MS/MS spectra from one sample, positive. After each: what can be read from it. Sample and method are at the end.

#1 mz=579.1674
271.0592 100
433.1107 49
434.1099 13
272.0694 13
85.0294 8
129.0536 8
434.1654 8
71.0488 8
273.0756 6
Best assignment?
[M+H]+ of C27H30O14; a weak lead is Isorhoifolin, CC1OC(OCC2OC(Oc3cc(O)c4c(=O)cc(-c5ccc(O)cc5)oc4c3)C(O)C(O)C2O)C(O)C(O)C1O or something close to it. RT = 373 s.
Chance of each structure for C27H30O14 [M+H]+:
67% Isorhoifolin, CC1OC(OCC2OC(Oc3cc(O)c4c(=O)cc(-c5ccc(O)cc5)oc4c3)C(O)C(O)C2O)C(O)C(O)C1O
33% not listed
Peak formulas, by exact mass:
71.0488 = C4H7O+
85.0294 = C4H5O2+
129.0536 = C6H9O3+
271.0592 = C15H11O5+
433.1107 = C21H21O10+

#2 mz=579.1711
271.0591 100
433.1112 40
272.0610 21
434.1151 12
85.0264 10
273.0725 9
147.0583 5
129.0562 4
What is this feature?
[M+H]+ of C27H30O14; a weak lead is Isorhoifolin, CC1OC(OCC2OC(Oc3cc(O)c4c(=O)cc(-c5ccc(O)cc5)oc4c3)C(O)C(O)C2O)C(O)C(O)C1O or something close to it. RT = 374 s.
Chance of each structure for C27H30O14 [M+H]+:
68% Isorhoifolin, CC1OC(OCC2OC(Oc3cc(O)c4c(=O)cc(-c5ccc(O)cc5)oc4c3)C(O)C(O)C2O)C(O)C(O)C1O
32% not listed
Peak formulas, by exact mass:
271.0591 = C15H11O5+
433.1112 = C21H21O10+

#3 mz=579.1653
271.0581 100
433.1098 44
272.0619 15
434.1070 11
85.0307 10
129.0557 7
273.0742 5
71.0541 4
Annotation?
[M+H]+ of C27H30O14; a weak lead is Isorhoifolin, CC1OC(OCC2OC(Oc3cc(O)c4c(=O)cc(-c5ccc(O)cc5)oc4c3)C(O)C(O)C2O)C(O)C(O)C1O or something close to it. RT = 375 s.
Chance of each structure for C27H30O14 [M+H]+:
66% Isorhoifolin, CC1OC(OCC2OC(Oc3cc(O)c4c(=O)cc(-c5ccc(O)cc5)oc4c3)C(O)C(O)C2O)C(O)C(O)C1O
34% not listed
Peak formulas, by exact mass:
129.0557 = C6H9O3+
271.0581 = C15H11O5+
273.0742 = C15H13O5+
433.1098 = C21H21O10+

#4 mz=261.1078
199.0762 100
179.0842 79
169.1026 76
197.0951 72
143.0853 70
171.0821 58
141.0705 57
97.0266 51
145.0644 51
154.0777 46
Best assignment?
Ion formula probably C15H17O4+. RT = 384 s.
Peak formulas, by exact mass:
97.0266 = C5H5O2+
141.0705 = C11H9+
143.0853 = C11H11+
145.0644 = C10H9O+
169.1026 = C13H13+
171.0821 = C12H11O+
179.0842 = C14H11+
197.0951 = C14H13O+
199.0762 = C13H11O2+

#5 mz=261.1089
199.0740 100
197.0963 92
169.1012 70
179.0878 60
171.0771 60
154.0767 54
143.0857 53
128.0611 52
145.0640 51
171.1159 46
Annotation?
Ion formula probably C15H17O4+. RT = 387 s.
Peak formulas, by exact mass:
143.0857 = C11H11+
145.0640 = C10H9O+
169.1012 = C13H13+
171.1159 = C13H15+
197.0963 = C14H13O+
199.0740 = C13H11O2+

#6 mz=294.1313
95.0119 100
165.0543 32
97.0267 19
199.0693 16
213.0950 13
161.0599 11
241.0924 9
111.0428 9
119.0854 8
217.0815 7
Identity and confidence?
Ion formula probably C15H20NO5+. RT = 448 s.
Peak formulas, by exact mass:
95.0119 = C5H3O2+
97.0267 = C5H5O2+
111.0428 = C6H7O2+
119.0854 = C9H11+
161.0599 = C10H9O2+
165.0543 = C9H9O3+

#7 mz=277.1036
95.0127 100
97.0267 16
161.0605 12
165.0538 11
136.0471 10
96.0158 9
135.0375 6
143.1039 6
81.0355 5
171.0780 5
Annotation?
Ion formula probably C15H17O5+. Another ion of the same compound would help confirm this. RT = 448 s.
Peak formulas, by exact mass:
95.0127 = C5H3O2+
97.0267 = C5H5O2+
161.0605 = C10H9O2+
165.0538 = C9H9O3+

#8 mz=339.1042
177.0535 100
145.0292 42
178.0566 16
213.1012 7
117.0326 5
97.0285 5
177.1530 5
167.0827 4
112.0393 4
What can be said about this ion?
Ion formula probably C16H19O8+. Likely class: Cinnamic acids and derivatives. RT = 464 s.
Peak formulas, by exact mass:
97.0285 = C5H5O2+
117.0326 = C8H5O+
145.0292 = C9H5O2+
177.0535 = C10H9O3+

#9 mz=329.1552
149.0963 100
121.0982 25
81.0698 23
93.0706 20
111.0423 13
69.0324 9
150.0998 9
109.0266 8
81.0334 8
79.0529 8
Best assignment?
Ion C16H25O7+, likely [M+H-H2O]+ of C16H26O8; structure open. A better scan would help confirm this. RT = 467 s.
Chance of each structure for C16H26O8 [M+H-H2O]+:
15% Eucalmaidin a, CC(C)(O)C1CC=C(C(=O)OCC2OC(O)C(O)C(O)C2O)CC1
14% CC(C)(O)C1CC=C(C(=O)OCC(O)C(O)C(O)C(O)C=O)CC1
71% not listed
Peak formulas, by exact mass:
69.0324 = C4H5O+
79.0529 = C6H7+
81.0334 = C5H5O+
81.0698 = C6H9+
93.0706 = C7H9+
109.0266 = C6H5O2+
111.0423 = C6H7O2+
149.0963 = C10H13O+

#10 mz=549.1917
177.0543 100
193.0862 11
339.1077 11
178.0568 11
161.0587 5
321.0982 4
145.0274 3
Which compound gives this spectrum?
Ion C27H33O12+, likely [M+H]+ of C27H32O12; structure open. RT = 468 s.
Chance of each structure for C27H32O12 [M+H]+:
14% COc1cc(C=CC(=O)OCC2OC(Oc3c(OC)cc(C=CCO)cc3OC)C(O)C(O)C2O)ccc1O (in silico)
86% not listed
Peak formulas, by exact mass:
161.0587 = C10H9O2+
177.0543 = C10H9O3+
193.0862 = C11H13O3+
321.0982 = C16H17O7+
339.1077 = C16H19O8+

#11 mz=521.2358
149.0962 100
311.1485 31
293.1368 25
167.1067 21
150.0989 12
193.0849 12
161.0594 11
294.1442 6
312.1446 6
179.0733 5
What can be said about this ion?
Ion formula probably C27H37O10+. Another ion of the same compound would help confirm this. RT = 468 s.
Peak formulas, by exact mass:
149.0962 = C10H13O+
161.0594 = C10H9O2+
167.1067 = C10H15O2+
193.0849 = C11H13O3+
293.1368 = C16H21O5+
311.1485 = C16H23O6+

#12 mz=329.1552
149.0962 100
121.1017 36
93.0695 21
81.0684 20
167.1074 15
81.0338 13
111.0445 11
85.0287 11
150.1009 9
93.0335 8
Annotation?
Ion C16H25O7+, likely [M+H-H2O]+ of C16H26O8; structure open. A better scan would help confirm this. RT = 469 s.
Chance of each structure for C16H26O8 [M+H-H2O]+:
15% Eucalmaidin a, CC(C)(O)C1CC=C(C(=O)OCC2OC(O)C(O)C(O)C2O)CC1
14% CC(C)(O)C1CC=C(C(=O)OCC(O)C(O)C(O)C(O)C=O)CC1
71% not listed
Peak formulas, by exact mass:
81.0338 = C5H5O+
81.0684 = C6H9+
85.0287 = C4H5O2+
93.0335 = C6H5O+
93.0695 = C7H9+
111.0445 = C6H7O2+
121.1017 = C9H13+
149.0962 = C10H13O+
167.1074 = C10H15O2+

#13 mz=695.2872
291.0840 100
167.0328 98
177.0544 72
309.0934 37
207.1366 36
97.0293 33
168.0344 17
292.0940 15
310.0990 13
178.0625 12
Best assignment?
Ion formula probably C34H47O15+. A better scan would help confirm this. RT = 477 s.
Peak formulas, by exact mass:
97.0293 = C5H5O2+
167.0328 = C8H7O4+
177.0544 = C10H9O3+
207.1366 = C13H19O2+
291.0840 = C15H15O6+

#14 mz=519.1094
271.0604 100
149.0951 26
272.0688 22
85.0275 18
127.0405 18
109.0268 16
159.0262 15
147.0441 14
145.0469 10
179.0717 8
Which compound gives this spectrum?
Ion formula probably C24H23O13+. RT = 483 s.
Peak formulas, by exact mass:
85.0275 = C4H5O2+
109.0268 = C6H5O2+
127.0405 = C6H7O3+
147.0441 = C9H7O2+
149.0951 = C10H13O+
179.0717 = C10H11O3+
271.0604 = C15H11O5+

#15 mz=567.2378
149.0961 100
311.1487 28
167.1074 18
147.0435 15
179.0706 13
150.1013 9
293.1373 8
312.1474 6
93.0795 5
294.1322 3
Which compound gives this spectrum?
Ion formula probably C28H39O12+. Another ion of the same compound would help confirm this. RT = 490 s.
Peak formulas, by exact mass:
147.0435 = C9H7O2+
149.0961 = C10H13O+
167.1074 = C10H15O2+
179.0706 = C10H11O3+
293.1373 = C16H21O5+
311.1487 = C16H23O6+

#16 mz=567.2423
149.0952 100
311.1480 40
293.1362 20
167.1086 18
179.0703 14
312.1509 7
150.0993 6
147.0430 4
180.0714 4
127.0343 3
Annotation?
Ion formula probably C28H39O12+. Another ion of the same compound would help confirm this. RT = 490 s.
Peak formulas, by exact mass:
149.0952 = C10H13O+
179.0703 = C10H11O3+
293.1362 = C16H21O5+
311.1480 = C16H23O6+

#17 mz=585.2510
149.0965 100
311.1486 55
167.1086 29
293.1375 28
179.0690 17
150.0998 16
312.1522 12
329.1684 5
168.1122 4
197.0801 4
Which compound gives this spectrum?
Ion formula probably C28H41O13+. RT = 492 s.
Peak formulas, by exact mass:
149.0965 = C10H13O+
179.0690 = C10H11O3+
197.0801 = C10H13O4+
293.1375 = C16H21O5+
311.1486 = C16H23O6+

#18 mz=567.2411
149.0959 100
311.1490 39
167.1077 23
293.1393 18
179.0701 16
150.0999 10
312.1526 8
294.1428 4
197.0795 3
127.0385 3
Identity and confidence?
Ion formula probably C28H39O12+. Another ion of the same compound would help confirm this. RT = 492 s.
Peak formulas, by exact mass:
149.0959 = C10H13O+
167.1077 = C10H15O2+
179.0701 = C10H11O3+
293.1393 = C16H21O5+
311.1490 = C16H23O6+

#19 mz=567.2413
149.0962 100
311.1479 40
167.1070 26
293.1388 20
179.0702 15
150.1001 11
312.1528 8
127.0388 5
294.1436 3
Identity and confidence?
Ion formula probably C28H39O12+. Another ion of the same compound would help confirm this. RT = 493 s.
Peak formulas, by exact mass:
127.0388 = C6H7O3+
149.0962 = C10H13O+
167.1070 = C10H15O2+
179.0702 = C10H11O3+
293.1388 = C16H21O5+
311.1479 = C16H23O6+

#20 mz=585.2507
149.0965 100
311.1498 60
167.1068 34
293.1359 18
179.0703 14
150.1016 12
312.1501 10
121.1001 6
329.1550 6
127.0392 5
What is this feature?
Ion formula probably C28H41O13+. RT = 494 s.
Peak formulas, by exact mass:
121.1001 = C9H13+
127.0392 = C6H7O3+
149.0965 = C10H13O+
167.1068 = C10H15O2+
179.0703 = C10H11O3+
293.1359 = C16H21O5+
311.1498 = C16H23O6+

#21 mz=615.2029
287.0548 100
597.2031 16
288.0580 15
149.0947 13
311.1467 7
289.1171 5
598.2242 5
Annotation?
Ion C31H35O13+, likely [M+H]+ of C31H34O13; structure open. Likely class: Flavonoids. A better scan would help confirm this. RT = 509 s.
Chance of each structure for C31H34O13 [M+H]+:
17% CC(C)(O)C1CC=C(C(=O)OCC2OC(Oc3c(-c4ccc(O)cc4)oc4cc(O)cc(O)c4c3=O)C(O)C(O)C2O)CC1
83% not listed
Peak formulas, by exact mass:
149.0947 = C10H13O+
287.0548 = C15H11O6+
311.1467 = C16H23O6+
597.2031 = C31H33O12+

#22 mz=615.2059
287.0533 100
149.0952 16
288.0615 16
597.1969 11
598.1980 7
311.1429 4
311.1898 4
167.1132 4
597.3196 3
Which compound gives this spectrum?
Ion C31H35O13+, likely [M+H]+ of C31H34O13; structure open. Likely class: Flavonoids. RT = 509 s.
Chance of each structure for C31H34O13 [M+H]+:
21% CC(C)(O)C1CC=C(C(=O)OCC2OC(Oc3c(-c4ccc(O)cc4)oc4cc(O)cc(O)c4c3=O)C(O)C(O)C2O)CC1
79% not listed
Peak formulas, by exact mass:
149.0952 = C10H13O+
287.0533 = C15H11O6+
311.1429 = C23H19O+
597.1969 = C31H33O12+

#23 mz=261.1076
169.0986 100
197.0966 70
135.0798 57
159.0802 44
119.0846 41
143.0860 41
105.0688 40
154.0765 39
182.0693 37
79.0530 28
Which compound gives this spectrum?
The ion is C15H17O4+. RT = 576 s.
Peak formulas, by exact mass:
79.0530 = C6H7+
105.0688 = C8H9+
119.0846 = C9H11+
135.0798 = C9H11O+
143.0860 = C11H11+
159.0802 = C11H11O+
197.0966 = C14H13O+

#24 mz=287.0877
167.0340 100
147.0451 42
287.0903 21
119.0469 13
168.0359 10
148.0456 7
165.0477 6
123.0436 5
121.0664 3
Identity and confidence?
[M+H]+ of C16H14O5; a weak lead is Sakuranetin, COc1cc(O)c2c(c1)OC(c1ccc(O)cc1)CC2=O or something close to it. RT = 699 s.
Chance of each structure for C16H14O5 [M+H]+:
11% Sakuranetin, COc1cc(O)c2c(c1)OC(c1ccc(O)cc1)CC2=O
89% not listed
Peak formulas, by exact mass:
123.0436 = C7H7O2+
147.0451 = C9H7O2+
167.0340 = C8H7O4+
287.0903 = C16H15O5+ (precursor)

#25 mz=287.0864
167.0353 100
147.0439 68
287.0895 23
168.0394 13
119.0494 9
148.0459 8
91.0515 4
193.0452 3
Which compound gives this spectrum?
[M+H]+ of C16H14O5; a weak lead is Sakuranetin, COc1cc(O)c2c(c1)OC(c1ccc(O)cc1)CC2=O or something close to it. RT = 700 s.
Chance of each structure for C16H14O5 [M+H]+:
11% Sakuranetin, COc1cc(O)c2c(c1)OC(c1ccc(O)cc1)CC2=O
89% not listed
Peak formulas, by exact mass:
119.0494 = C8H7O+
147.0439 = C9H7O2+
167.0353 = C8H7O4+
287.0895 = C16H15O5+ (precursor)

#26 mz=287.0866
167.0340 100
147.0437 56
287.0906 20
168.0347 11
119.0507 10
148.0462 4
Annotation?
[M+H]+ of C16H14O5; a weak lead is Sakuranetin, COc1cc(O)c2c(c1)OC(c1ccc(O)cc1)CC2=O or something close to it. RT = 700 s.
Chance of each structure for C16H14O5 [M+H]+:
11% Sakuranetin, COc1cc(O)c2c(c1)OC(c1ccc(O)cc1)CC2=O
89% not listed
Peak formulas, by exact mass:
119.0507 = C8H7O+
147.0437 = C9H7O2+
167.0340 = C8H7O4+
287.0906 = C16H15O5+ (precursor)

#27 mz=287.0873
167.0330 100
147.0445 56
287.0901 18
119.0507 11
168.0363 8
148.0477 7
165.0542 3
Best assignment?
[M+H]+ of C16H14O5; a weak lead is Sakuranetin, COc1cc(O)c2c(c1)OC(c1ccc(O)cc1)CC2=O or something close to it. RT = 701 s.
Chance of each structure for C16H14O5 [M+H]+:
11% Sakuranetin, COc1cc(O)c2c(c1)OC(c1ccc(O)cc1)CC2=O
89% not listed
Peak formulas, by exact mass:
119.0507 = C8H7O+
147.0445 = C9H7O2+
167.0330 = C8H7O4+
287.0901 = C16H15O5+ (precursor)

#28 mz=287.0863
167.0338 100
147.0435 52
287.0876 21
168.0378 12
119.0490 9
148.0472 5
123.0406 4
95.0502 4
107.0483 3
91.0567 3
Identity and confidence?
[M+H]+ of C16H14O5; a weak lead is Sakuranetin, COc1cc(O)c2c(c1)OC(c1ccc(O)cc1)CC2=O or something close to it. RT = 701 s.
Chance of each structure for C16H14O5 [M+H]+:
11% Sakuranetin, COc1cc(O)c2c(c1)OC(c1ccc(O)cc1)CC2=O
89% not listed
Peak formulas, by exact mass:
119.0490 = C8H7O+
147.0435 = C9H7O2+
167.0338 = C8H7O4+

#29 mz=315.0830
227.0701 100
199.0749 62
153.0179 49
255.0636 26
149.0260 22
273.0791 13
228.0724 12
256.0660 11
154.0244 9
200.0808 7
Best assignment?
Likely CC(=O)OC1C(=O)c2c(O)cc(O)cc2OC1c1ccccc1 (C17H14O6, [M+H]+). Likely class: Flavonoids. RT = 728 s.
Chance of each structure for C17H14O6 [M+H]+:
86% CC(=O)OC1C(=O)c2c(O)cc(O)cc2OC1c1ccccc1
14% not listed
Peak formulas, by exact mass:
153.0179 = C7H5O4+
199.0749 = C13H11O2+
227.0701 = C14H11O3+
255.0636 = C15H11O4+ from *C1C(=O)c2c(O)cc(O)cc2OC1c1ccccc1

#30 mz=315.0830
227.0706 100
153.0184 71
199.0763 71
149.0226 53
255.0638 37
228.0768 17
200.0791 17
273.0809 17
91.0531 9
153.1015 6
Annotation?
Likely CC(=O)OC1C(=O)c2c(O)cc(O)cc2OC1c1ccccc1 (C17H14O6, [M+H]+). Likely class: Flavonoids. RT = 729 s.
Chance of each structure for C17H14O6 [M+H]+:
86% CC(=O)OC1C(=O)c2c(O)cc(O)cc2OC1c1ccccc1
14% not listed
Peak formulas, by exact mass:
91.0531 = C7H7+ benzyl/tropylium
149.0226 = C8H5O3+
153.0184 = C7H5O4+
199.0763 = C13H11O2+
227.0706 = C14H11O3+
255.0638 = C15H11O4+ from *C1C(=O)c2c(O)cc(O)cc2OC1c1ccccc1

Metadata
Sample origin: Myoporum platycarpum
Instrument: micrOTOF-Q II
Phylogenetic clade: ag
Material: leaf extract
Setting: widespread
Project: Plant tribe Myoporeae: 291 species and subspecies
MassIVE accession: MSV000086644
